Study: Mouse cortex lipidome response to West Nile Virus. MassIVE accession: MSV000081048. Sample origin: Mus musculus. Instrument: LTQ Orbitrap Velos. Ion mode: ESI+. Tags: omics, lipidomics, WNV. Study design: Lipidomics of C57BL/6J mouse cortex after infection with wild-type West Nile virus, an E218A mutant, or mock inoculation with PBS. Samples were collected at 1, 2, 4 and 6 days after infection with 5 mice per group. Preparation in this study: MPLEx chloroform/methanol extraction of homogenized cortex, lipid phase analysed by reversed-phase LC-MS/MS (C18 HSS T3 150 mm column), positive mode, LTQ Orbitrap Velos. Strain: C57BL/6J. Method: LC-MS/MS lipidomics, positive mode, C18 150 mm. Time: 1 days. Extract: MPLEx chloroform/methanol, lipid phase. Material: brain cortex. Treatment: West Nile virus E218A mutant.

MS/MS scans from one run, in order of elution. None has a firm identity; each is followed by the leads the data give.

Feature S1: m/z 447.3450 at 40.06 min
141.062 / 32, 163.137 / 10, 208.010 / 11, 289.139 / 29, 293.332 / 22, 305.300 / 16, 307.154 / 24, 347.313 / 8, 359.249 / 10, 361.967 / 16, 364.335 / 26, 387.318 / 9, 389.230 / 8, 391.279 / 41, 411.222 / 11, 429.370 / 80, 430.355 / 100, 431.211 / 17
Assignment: Best ion formula, uncertain: C28H47O4+. Much of the strong signal is not assigned to this ion.

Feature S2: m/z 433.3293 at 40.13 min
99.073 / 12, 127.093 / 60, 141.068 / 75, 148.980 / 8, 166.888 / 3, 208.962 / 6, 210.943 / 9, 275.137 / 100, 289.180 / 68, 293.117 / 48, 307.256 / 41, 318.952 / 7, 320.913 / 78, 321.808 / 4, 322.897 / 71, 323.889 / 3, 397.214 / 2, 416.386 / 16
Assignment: Best ion formula, uncertain: C27H45O4+. Much of the strong signal is not assigned to this ion.

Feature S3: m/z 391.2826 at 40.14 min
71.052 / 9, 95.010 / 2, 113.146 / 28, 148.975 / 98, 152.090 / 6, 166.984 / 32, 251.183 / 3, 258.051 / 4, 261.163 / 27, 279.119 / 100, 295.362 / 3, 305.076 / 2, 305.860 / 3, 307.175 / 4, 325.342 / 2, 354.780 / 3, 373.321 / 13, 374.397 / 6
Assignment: Best ion formula, uncertain: C24H39O4+. A better scan would help confirm this. Much of the strong signal is not assigned to this ion.

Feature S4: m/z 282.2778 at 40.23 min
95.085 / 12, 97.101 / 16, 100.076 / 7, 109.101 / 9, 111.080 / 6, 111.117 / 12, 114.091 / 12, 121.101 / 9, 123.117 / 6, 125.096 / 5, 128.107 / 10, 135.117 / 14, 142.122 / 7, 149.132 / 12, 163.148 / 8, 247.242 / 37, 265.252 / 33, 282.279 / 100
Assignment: Tentatively the lipid FA 18:1 amide (C18H35NO, [M+H]+). Confidence 0.50.
Peaks: 95.085 C7H11+ | 97.101 C7H13+ | 100.076 C5H10NO+ | 109.101 C8H13+ | 111.080 C7H11O+ | 111.117 C8H15+ | 114.091 C6H12NO+ | 121.101 C9H13+ | 123.117 C9H15+ | 125.096 C8H13O+ | 128.107 C7H14NO+ | 135.117 C10H15+ | 142.122 C8H16NO+ | 149.132 C11H17+ | 247.242 C18H31+ (H2O + NH3 lost) | 265.252 C18H33O+ (NH3 lost) | 282.279 C18H36NO+ (precursor)

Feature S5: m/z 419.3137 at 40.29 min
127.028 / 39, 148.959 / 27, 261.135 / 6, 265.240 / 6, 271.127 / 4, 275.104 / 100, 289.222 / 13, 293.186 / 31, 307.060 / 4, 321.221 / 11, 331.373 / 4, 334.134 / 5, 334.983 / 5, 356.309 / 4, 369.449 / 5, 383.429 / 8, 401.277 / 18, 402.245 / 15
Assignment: Best ion formula, uncertain: C26H43O4+. A better scan would help confirm this. Much of the strong signal is not assigned to this ion.

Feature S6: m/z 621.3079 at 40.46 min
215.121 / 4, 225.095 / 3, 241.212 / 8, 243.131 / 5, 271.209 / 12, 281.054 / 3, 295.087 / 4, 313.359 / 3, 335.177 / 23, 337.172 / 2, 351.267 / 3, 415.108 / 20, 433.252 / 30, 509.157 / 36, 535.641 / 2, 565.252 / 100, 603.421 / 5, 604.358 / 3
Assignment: Composition C33H51O7P2+; not identified further. A better scan would help confirm this.

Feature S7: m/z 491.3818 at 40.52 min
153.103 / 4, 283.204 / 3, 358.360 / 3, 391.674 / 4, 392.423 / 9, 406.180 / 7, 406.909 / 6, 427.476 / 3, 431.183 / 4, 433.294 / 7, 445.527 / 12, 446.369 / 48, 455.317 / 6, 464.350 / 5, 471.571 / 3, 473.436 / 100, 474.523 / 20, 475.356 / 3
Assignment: Best ion formula, uncertain: C29H51N2O4+. A better scan would help confirm this. Much of the strong signal is not assigned to this ion.

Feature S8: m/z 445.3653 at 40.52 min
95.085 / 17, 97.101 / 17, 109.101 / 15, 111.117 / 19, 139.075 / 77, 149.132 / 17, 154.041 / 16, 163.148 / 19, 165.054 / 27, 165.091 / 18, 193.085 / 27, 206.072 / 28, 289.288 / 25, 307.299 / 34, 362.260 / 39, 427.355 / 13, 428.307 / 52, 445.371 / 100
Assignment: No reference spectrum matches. No confident formula. Losses from the precursor: H2O to 427.355. By mass alone: 163.148 C12H19+, 149.132 C11H17+, 111.117 C8H15+, 109.101 C8H13+, 97.101 C7H13+, 95.085 C7H11+.

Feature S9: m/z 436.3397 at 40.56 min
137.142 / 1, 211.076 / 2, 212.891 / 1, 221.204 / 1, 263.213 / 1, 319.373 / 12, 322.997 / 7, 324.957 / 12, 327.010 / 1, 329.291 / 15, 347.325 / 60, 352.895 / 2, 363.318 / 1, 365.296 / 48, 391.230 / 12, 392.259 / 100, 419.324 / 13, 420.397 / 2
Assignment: Best ion formula, uncertain: C26H46NO4+. A better scan would help confirm this. Much of the strong signal is not assigned to this ion.

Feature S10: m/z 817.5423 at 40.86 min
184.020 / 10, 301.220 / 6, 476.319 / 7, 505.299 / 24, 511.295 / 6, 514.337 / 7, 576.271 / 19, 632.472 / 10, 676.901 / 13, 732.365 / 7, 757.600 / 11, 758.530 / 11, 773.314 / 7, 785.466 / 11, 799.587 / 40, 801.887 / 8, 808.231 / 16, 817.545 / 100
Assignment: Best ion formula, uncertain: C48H73N4O7+. Another ion of the same compound would help confirm this.

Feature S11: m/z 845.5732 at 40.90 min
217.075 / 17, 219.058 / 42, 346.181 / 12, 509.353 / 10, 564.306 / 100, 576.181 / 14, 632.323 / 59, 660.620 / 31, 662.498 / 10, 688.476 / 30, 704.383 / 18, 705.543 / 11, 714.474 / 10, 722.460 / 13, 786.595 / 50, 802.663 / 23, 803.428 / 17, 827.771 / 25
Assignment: Best ion formula, uncertain: C48H82N2O8P+. A better scan would help confirm this.

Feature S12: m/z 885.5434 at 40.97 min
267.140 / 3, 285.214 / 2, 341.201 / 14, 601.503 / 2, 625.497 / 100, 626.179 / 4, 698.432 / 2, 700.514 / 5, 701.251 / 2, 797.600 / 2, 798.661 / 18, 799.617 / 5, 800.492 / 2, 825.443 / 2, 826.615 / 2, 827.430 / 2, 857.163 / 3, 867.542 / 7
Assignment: C47H82O13P+; most likely C47H81O13P as [M+H]+. No structure assigned. Class: Glycerophospholipids. A better scan would help confirm this. Confidence 0.92.
Peaks: 625.497 C44H65O2+

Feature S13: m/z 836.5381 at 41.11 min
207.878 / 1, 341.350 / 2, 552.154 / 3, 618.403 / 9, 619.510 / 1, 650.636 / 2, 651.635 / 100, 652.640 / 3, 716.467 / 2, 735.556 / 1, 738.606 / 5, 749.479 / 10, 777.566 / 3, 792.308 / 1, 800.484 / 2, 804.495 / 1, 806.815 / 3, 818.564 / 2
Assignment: Best ion formula, uncertain: C46H79NO10P+. A better scan would help confirm this. Much of the strong signal is not assigned to this ion.

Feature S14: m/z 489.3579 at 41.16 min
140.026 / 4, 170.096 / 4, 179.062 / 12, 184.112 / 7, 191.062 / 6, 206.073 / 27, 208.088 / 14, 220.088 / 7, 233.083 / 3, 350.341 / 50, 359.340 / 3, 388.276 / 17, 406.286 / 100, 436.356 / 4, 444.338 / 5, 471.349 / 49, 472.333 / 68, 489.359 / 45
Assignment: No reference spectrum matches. Candidate ion formulas, none certain: C30H50ClN2O+ (100% of fragment height). Losses from the precursor: NH3 to 472.333, H2O to 471.349.

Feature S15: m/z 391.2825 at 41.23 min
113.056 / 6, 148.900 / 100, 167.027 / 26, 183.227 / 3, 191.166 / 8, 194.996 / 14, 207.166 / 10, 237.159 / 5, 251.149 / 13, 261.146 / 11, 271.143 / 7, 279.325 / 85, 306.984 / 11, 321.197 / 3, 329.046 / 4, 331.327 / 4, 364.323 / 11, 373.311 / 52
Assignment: Best ion formula, uncertain: C24H39O4+. A better scan would help confirm this. Much of the strong signal is not assigned to this ion.

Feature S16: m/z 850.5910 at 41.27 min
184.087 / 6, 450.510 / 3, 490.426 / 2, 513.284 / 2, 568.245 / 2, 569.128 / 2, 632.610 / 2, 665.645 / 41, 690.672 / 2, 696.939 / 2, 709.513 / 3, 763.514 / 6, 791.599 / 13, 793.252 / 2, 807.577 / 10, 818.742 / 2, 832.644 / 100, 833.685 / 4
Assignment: Best ion formula, uncertain: C48H85NO9P+. A better scan would help confirm this. Much of the strong signal is not assigned to this ion.

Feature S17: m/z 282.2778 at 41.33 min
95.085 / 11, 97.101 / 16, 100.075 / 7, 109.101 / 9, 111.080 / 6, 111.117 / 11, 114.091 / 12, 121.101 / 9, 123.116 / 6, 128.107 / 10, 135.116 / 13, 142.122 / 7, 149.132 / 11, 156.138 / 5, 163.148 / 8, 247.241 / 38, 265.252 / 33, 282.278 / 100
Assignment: Tentatively the lipid FA 18:1 amide (C18H35NO, [M+H]+). Confidence 0.53.
Peaks: 95.085 C7H11+ | 97.101 C7H13+ | 100.075 C5H10NO+ | 109.101 C8H13+ | 111.080 C7H11O+ | 111.117 C8H15+ | 114.091 C6H12NO+ | 121.101 C9H13+ | 123.116 C9H15+ | 128.107 C7H14NO+ | 135.116 C10H15+ | 142.122 C8H16NO+ | 149.132 C11H17+ | 156.138 C9H18NO+ | 247.241 C18H31+ (H2O + NH3 lost) | 265.252 C18H33O+ (NH3 lost) | 282.278 C18H36NO+ (precursor)

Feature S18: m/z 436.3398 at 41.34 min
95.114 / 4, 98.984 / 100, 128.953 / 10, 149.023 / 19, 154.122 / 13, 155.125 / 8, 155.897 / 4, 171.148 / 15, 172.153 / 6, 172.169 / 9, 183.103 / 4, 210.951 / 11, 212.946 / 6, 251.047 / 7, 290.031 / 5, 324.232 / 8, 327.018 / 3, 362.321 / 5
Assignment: Best ion formula, uncertain: C26H46NO4+. Another ion of the same compound would help confirm this.

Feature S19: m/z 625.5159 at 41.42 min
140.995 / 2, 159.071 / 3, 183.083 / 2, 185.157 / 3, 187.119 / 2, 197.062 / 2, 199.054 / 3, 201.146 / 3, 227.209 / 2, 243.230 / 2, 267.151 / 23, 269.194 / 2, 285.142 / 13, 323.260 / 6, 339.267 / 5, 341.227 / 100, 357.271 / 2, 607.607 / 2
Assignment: Composition C41H69O4+; not identified further. A better scan would help confirm this.

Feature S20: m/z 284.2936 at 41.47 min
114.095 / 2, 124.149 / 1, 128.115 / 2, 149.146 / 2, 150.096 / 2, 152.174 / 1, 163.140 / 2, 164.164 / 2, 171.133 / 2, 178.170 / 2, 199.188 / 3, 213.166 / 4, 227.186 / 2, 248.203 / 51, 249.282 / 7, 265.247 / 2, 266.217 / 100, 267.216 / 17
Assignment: Best ion formula, uncertain: C18H38NO+. A better scan would help confirm this. Much of the strong signal is not assigned to this ion.

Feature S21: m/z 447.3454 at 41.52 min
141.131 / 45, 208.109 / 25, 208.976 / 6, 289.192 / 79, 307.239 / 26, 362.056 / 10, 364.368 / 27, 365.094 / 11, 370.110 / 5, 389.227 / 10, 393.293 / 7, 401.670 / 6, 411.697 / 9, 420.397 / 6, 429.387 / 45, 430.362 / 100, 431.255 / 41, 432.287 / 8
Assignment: Best ion formula, uncertain: C28H47O4+. A better scan would help confirm this. Much of the strong signal is not assigned to this ion.

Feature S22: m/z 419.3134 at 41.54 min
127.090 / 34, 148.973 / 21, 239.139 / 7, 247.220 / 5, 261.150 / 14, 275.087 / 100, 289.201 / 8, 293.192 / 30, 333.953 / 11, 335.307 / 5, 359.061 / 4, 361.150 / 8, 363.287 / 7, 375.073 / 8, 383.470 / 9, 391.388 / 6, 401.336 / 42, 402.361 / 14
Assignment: Best ion formula, uncertain: C26H43O4+. Much of the strong signal is not assigned to this ion.

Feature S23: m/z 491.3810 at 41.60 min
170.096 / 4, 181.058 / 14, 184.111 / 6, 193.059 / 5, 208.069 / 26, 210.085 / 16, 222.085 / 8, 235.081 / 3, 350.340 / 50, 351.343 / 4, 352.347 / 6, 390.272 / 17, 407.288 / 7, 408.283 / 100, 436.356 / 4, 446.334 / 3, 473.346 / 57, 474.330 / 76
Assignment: Best ion formula, uncertain: C29H51N2O4+. A better scan would help confirm this. Much of the strong signal is not assigned to this ion.

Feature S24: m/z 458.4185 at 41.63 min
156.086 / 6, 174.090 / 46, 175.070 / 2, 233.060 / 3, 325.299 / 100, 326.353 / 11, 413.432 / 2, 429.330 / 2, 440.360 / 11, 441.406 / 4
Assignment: Composition C27H56NO4+; not identified further. A better scan would help confirm this.

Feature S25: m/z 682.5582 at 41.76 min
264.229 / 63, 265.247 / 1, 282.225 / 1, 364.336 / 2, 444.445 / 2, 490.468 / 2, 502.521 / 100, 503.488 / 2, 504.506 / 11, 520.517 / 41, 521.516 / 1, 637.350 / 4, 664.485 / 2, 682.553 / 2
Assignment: Likely inorganic or metal-containing ion. Confidence 0.80.
